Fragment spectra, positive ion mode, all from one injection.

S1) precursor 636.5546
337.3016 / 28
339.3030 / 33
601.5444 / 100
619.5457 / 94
Best ion formula, uncertain: C39H74NO5+. This scan alone may not settle the call. RT = 1335 s.
Peak formulas, by exact mass: 601.5444 = C39H71NO3+•; 339.3030 = C25H39+

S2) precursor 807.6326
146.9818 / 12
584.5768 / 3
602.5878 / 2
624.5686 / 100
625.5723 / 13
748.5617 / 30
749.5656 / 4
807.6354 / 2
Tentatively the lipid SM 40:2;O2 (C45H89N2O6P, [M+Na]+). RT = 1328 s.
Peak formulas, by exact mass: 807.6354 = C45H89N2NaO6P+ (precursor); 748.5617 = C42H80NNaO6P+ (loss of C3H9N); 146.9818 = C2H5NaO4P+

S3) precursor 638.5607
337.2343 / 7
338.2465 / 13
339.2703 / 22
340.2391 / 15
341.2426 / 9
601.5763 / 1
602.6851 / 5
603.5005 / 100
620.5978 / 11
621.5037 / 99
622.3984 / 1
Best ion formula, uncertain: C39H74NO5+. The selected precursor is its M+2 isotope peak. RT = 1338 s

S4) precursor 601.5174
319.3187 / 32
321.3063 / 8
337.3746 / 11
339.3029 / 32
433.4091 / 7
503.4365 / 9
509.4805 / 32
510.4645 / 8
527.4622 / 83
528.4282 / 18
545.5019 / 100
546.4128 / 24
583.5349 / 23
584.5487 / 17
Best ion formula, uncertain: C39H69O4+. This scan alone may not settle the call. Much of the strong signal is not assigned to this ion. RT = 1335 s

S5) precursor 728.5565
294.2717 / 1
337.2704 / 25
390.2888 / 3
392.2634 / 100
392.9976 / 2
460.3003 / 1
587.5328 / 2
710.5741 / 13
Best ion formula, uncertain: C41H79NO7P+. This scan alone may not settle the call. RT = 1322 s

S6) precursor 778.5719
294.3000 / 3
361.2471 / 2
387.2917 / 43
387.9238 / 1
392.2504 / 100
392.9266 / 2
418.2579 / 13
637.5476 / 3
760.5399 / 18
The ion is C45H81NO7P+. Likely class: Glycerophospholipids. This scan alone may not settle the call. RT = 1304 s.
Peak formulas, by exact mass: 760.5399 = C45H77O7P+•; 387.2917 = C28H37N+•

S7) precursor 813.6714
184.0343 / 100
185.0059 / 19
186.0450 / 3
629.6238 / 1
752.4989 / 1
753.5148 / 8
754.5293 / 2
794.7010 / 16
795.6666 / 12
Best ion formula, uncertain: C47H92N2O6P+. The selected precursor is its M+2 isotope peak. RT = 1316 s

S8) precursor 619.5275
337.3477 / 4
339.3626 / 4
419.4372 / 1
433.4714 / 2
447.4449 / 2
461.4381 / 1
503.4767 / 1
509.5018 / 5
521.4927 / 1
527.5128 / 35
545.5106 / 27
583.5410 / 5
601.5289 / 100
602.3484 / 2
The ion is C39H71O5+. This scan alone may not settle the call. Much of the strong signal is not assigned to this ion. RT = 1337 s

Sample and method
Sample origin: Homo sapiens
Study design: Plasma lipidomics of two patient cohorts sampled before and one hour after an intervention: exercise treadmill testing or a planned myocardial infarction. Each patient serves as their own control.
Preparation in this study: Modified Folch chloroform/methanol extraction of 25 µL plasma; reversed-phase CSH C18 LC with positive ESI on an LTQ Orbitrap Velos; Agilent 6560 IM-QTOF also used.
Extract: modified Folch chloroform/methanol
Material: plasma
Method: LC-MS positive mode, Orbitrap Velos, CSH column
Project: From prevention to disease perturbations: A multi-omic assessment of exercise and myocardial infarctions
